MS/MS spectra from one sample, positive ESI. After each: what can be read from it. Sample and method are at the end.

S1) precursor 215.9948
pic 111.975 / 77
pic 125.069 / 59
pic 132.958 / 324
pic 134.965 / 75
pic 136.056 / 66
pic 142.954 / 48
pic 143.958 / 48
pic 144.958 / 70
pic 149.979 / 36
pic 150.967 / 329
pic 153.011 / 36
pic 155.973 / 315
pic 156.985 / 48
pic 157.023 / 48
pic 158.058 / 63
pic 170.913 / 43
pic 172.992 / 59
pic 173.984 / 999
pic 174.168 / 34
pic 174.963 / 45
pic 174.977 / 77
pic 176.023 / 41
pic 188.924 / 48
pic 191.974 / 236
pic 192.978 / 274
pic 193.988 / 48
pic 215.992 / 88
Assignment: Reads as inorganic or metal-containing ion. RT 54 s.

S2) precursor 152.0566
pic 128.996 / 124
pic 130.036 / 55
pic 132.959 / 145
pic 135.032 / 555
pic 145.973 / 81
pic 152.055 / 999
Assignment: Ion formula probably C5H6N5O+. RT 54 s.

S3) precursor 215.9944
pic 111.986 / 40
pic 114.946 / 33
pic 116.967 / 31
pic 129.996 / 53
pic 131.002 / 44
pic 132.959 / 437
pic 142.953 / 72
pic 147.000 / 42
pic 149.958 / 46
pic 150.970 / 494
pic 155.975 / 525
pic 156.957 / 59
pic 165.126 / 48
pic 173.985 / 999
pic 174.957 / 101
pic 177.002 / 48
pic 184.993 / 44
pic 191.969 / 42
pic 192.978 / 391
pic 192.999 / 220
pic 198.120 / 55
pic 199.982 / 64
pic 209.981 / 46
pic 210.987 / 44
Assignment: Reads as inorganic or metal-containing ion. RT 56 s.

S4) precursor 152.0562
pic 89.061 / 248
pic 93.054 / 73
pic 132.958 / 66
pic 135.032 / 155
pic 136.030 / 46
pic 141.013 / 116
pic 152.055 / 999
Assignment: Ion formula probably C5H6N5O+. This scan alone may not settle the call. RT 57 s.

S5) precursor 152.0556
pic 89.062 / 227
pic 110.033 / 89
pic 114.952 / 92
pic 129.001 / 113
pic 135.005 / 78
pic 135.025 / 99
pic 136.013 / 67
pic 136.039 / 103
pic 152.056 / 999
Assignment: Ion formula probably C4H10NO5+. This scan alone may not settle the call. RT 58 s.

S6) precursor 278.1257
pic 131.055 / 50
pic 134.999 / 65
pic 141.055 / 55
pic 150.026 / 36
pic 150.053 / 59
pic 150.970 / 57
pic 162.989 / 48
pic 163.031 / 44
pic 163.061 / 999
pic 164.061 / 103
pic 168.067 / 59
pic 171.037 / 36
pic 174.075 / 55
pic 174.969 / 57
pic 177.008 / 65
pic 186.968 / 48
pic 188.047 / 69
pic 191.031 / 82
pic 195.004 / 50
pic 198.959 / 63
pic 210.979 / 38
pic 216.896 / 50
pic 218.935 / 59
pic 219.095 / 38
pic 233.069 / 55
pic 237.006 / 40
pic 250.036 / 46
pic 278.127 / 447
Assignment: Tentatively Queuine, Nc1nc2[nH]cc(CNC3C=CC(O)C3O)c2c(=O)[nH]1 (C12H15N5O3, [M+H]+). This scan alone may not settle the call. RT 59 s.
Peak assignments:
163.061 C7H7N4O+
278.127 precursor
Structure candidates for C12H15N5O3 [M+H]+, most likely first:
0.51 Queuine, Nc1nc2[nH]cc(CNC3C=CC(O)C3O)c2c(=O)[nH]1
0.49 something else

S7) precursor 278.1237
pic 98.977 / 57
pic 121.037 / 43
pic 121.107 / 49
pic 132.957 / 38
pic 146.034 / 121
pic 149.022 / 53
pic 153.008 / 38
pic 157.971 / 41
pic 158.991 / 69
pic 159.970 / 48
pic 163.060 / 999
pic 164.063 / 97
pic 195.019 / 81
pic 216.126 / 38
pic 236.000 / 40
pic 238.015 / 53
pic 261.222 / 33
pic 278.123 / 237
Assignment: Tentatively Queuine, Nc1nc2[nH]cc(CNC3C=CC(O)C3O)c2c(=O)[nH]1 (C12H15N5O3, [M+H]+). This scan alone may not settle the call. RT 61 s.
Peak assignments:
146.034 C7H4N3O+
163.060 C7H7N4O+
278.123 precursor
Structure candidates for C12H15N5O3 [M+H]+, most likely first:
0.52 Queuine, Nc1nc2[nH]cc(CNC3C=CC(O)C3O)c2c(=O)[nH]1
0.48 something else

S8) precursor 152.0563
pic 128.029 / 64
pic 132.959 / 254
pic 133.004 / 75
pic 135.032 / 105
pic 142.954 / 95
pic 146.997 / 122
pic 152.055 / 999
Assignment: Ion formula probably C5H6N5O+. This scan alone may not settle the call. RT 61 s.

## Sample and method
Organism or sample type: Mus musculus
Mass spectrometer: Bruker impact HD (Q-TOF)
Time: embryonic day 15.5
Study: Maternal and fetal metabolites during MIA (mosue) E15.5
